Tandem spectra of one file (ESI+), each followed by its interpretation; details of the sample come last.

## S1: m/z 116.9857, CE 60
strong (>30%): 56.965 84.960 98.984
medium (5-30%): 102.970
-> Reads as inorganic or metal-containing ion. (p = 0.80). RT = 264 s

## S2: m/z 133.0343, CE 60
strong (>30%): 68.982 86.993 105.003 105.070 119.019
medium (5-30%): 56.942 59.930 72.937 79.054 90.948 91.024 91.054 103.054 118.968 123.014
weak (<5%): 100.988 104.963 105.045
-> Likely magnesium adduct ion: MgC3H9O4+. (p = 0.97). RT = 265 s

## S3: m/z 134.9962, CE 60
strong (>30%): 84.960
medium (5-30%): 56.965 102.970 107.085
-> Likely calcium adduct ion: CaC2H7O4+. (p = 0.78). RT = 265 s

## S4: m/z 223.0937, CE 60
strong (>30%): 91.054 [C7H7+] 93.070 [C7H9+] 121.065 [C8H9O+] 223.094 [precursor]
medium (5-30%): 67.054 [C5H7+] 79.054 [C6H7+] 83.049 [C5H7O+] 95.049 [C6H7O+] 105.045 105.070 [C8H9+] 107.085 [C8H11+] 109.065 [C7H9O+] 117.070 [C9H9+] 119.085 [C9H11+] 129.070 [C10H9+ (loss of H7NaO4)] 135.080 [C9H11O+ (loss of CH5NaO3)] 145.101 159.117 163.112 165.091 [C10H13O2+ (loss of H3NaO2)] 177.127 205.122
-> Ion C10H16NaO4+, likely [M+Na]+ of C10H16O4; structure open. This scan alone may not settle the call. (p = 0.77). RT = 266 s

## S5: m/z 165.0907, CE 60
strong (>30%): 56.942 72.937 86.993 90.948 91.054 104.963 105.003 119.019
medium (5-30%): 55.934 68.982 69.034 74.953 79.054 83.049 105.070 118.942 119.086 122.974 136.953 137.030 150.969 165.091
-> Tentative composition C10H13O2+. Much of the strong signal is not assigned to this ion. The spectrum may be mixed. RT = 267 s

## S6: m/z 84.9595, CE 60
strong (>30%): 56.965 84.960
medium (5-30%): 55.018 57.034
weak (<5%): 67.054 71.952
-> Reads as inorganic or metal-containing ion. (p = 0.80). RT = 268 s

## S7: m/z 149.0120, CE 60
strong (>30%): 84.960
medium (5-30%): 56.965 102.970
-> Likely calcium adduct ion: CaC3H9O4+. (p = 0.96). RT = 269 s

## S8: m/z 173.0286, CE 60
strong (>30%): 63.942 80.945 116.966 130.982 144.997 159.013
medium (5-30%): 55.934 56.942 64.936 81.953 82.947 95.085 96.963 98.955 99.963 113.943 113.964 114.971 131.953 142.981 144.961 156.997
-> Reads as inorganic or metal-containing ion. (p = 0.80). RT = 271 s

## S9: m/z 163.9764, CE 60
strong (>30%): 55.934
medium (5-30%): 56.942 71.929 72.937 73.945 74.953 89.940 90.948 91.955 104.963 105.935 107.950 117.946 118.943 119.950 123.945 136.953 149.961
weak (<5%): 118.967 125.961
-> Reads as inorganic or metal-containing ion. (p = 0.80). RT = 272 s

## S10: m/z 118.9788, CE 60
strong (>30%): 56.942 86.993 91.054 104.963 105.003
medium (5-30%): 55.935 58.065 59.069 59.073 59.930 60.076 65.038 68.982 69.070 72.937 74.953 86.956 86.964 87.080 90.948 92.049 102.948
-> Neutral losses: C2H4 to 90.948, C2H6O to 72.937. RT = 272 s

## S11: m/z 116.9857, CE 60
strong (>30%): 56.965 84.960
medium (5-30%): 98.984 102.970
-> Reads as inorganic or metal-containing ion. (p = 0.80). RT = 273 s

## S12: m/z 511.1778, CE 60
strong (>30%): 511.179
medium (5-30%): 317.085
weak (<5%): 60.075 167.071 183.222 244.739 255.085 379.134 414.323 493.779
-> Tentative composition C22H32NaO12+. RT = 273 s

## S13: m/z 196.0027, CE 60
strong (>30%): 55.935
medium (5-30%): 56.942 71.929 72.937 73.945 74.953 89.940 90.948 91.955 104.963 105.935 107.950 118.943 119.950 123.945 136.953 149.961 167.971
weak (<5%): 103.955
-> Reads as inorganic or metal-containing ion. (p = 0.80). RT = 274 s

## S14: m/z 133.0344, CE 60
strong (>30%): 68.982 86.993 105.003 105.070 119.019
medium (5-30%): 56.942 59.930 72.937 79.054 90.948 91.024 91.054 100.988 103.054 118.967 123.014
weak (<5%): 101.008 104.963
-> Likely magnesium adduct ion: MgC3H9O4+. (p = 0.97). RT = 274 s

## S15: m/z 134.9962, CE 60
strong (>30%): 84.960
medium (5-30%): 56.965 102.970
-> Likely calcium adduct ion: CaC2H7O4+. (p = 0.78). RT = 274 s

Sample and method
Organism: Quercus ilex
Instrument: Thermo Q Exactive Orbitrap
Study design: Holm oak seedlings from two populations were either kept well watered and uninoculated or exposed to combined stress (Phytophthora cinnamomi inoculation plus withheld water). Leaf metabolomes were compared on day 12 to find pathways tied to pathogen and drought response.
Method: positive mode
Time: day 12
Material: leaf
Treatment: control (watered, not inoculated)
Sample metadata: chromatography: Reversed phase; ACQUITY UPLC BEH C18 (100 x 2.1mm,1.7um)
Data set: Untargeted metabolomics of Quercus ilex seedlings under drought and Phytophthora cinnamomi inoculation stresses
